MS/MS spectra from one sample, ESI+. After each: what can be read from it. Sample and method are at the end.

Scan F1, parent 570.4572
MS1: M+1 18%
89.0595 | 999 C4H9O2+
133.0859 | 861 C6H13O3+
135.4243 | 262
167.4889 | 233
185.5256 | 233
243.9937 | 235
Result: C29H64NO9+; most likely C29H60O9 as [M+NH4]+. No structure assigned. Elutes at 13.8 min. CE 30.

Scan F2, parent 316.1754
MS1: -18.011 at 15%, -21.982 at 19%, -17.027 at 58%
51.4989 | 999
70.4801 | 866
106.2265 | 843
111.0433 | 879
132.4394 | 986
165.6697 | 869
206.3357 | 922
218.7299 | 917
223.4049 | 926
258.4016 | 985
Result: Best ion formula, uncertain: C15H26NO6+. This scan alone may not settle the call. Much of the strong signal is not assigned to this ion. Elutes at 13.8 min. CE 30.

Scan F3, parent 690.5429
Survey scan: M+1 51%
83.0854 | 517 C6H11+
97.1010 | 653 C7H13+
453.5123 | 322
468.8538 | 326
549.5225 | 999 C36H69O3+ (C2H8NO4P lost)
Result: C38H77NO7P+; most likely C38H73O7P as [M+NH4]+. No structure assigned. Elutes at 13.8 min. CE 30.
Chance of each structure for C38H76NO7P [M+H]+: 15% CCCCCCCCCCCCCCCC(=O)CCC(COP(=O)(O)OCCN)OC(=O)CCCCCCCCCCCCCCC; 85% something else

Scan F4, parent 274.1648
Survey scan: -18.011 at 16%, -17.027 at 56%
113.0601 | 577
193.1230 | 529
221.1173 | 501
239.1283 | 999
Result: Best ion formula, uncertain: C13H24NO5+. Elutes at 13.8 min. CE 30.

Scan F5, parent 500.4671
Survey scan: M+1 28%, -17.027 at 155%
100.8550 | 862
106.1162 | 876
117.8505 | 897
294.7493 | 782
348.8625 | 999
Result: Best ion formula, uncertain: C30H62NO4+. Another ion of the same compound would help confirm this. Much of the strong signal is not assigned to this ion. Elutes at 13.8 min. CE 30.

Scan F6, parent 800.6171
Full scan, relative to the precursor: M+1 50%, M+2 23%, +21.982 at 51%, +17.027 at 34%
84.2104 | 31
125.0006 | 34
184.0732 | 999 C5H15NO4P+
185.0768 | 115
Result: C45H87NO8P+; most likely C45H86NO8P as [M+H]+. No structure assigned. Elutes at 13.8 min. CE 30.

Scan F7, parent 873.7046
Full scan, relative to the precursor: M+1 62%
163.6860 | 418
174.2894 | 491
184.0734 | 999 C5H15NO4P+
Result: Best ion formula, uncertain: C49H98N2O8P+. Elutes at 13.8 min. CE 30.

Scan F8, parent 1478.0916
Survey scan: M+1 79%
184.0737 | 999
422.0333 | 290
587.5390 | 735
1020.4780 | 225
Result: Probably PE O-36:3, C41H78NO7P, as [2M+Na]+. Another ion of the same compound would help confirm this. Elutes at 13.8 min. CE 30.

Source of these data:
Sample origin: Caenorhabditis elegans
Acquired on: Thermo Orbitrap ID-X Tribrid
Study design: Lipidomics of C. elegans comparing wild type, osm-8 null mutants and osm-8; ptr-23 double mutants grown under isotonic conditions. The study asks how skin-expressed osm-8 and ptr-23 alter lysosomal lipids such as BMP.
Run details: medium: NGM plates with OP50, 51 mM NaCl; method: positive mode lipidomics, C18; material: whole worms (day 1 adults); time: day 1 adult; genotype: wild type
Dataset: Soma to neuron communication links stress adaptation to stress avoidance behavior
